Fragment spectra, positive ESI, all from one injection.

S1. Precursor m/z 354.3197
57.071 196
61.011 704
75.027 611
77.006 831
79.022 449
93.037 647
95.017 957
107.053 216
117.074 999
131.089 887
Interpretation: Fragments with one fitting formula: 57.071 C4H9+. No confident formula. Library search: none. It comes off at 1174 s.

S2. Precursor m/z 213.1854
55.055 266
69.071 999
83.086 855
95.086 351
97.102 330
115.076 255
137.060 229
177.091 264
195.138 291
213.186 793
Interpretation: Ion C13H25O2+, likely [M+H]+ of C13H24O2; structure open. It comes off at 1172 s.
Fragment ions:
- 55.055: C4H7+
- 69.071: C5H9+
- 83.086: C6H11+
- 95.086: C7H11+
- 97.102: C7H13+
- 115.076: C6H11O2+ (loss of C7H14)
- 213.186: C13H25O2+ precursor

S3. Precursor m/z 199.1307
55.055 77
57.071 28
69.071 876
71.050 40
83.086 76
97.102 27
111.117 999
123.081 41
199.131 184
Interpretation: Ranked ion formulas (unconfirmed): C9H20NaO3+, score 0.15. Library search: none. It comes off at 1169 s.

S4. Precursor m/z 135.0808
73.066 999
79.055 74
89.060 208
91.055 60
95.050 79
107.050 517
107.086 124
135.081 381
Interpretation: Composition C9H11O+; not identified further. It comes off at 1175 s.

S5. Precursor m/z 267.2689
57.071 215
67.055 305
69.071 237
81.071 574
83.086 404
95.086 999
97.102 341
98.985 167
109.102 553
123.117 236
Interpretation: A weak lead: FOH 18:2, C18H34O, [M+H]+. It comes off at 1169 s.
Fragment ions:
- 57.071: C4H9+
- 67.055: C5H7+
- 69.071: C5H9+
- 81.071: C6H9+
- 83.086: C6H11+
- 95.086: C7H11+
- 97.102: C7H13+
- 109.102: C8H13+
- 123.117: C9H15+

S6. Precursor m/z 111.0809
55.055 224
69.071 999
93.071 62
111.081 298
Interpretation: Ion C7H11O+, likely [M+H]+ of C7H10O; structure open. It comes off at 1171 s.
Fragment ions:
- 55.055: C4H7+ (loss of C3H4O)
- 69.071: C5H9+ (loss of C2H2O)
- 93.071: C7H9+ (loss of H2O)
- 111.081: C7H11O+ precursor
Candidates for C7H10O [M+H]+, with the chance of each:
- 3-methylhexa-4,5-dien-2-one, C=C=CC(C)C(C)=O (0.15)
- hepta-1,2-dien-1-one, CCCCC=C=C=O (0.09)
- 2-ethenylidenepentanal, C=C=C(C=O)CCC (0.05)
- none of these (0.71)

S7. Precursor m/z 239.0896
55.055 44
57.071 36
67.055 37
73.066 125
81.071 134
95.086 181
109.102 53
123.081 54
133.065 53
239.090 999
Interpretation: Ion C10H16NaO5+, likely [M+Na]+ of C10H16O5; structure open. It comes off at 1172 s.
Fragment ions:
- 55.055: C4H7+
- 57.071: C4H9+
- 67.055: C5H7+
- 73.066: C4H9O+
- 81.071: C6H9+
- 95.086: C7H11+
- 109.102: C8H13+
- 123.081: C8H11O+
- 133.065: C9H9O+
- 239.090: C10H16NaO5+ precursor

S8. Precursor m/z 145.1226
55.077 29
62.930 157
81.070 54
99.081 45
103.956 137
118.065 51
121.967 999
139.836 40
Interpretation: Ion C8H17O2+, likely [M+H]+ of C8H16O2; structure open. Some main peaks are unassigned, so the spectrum may be mixed. It comes off at 1173 s.

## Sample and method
Source given for the study: C57BL/6
Mass spectrometer: Q-Exactive
Study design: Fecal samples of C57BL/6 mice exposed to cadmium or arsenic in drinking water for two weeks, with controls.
Method: nanoLC Q-Exactive positive DDA
Dataset: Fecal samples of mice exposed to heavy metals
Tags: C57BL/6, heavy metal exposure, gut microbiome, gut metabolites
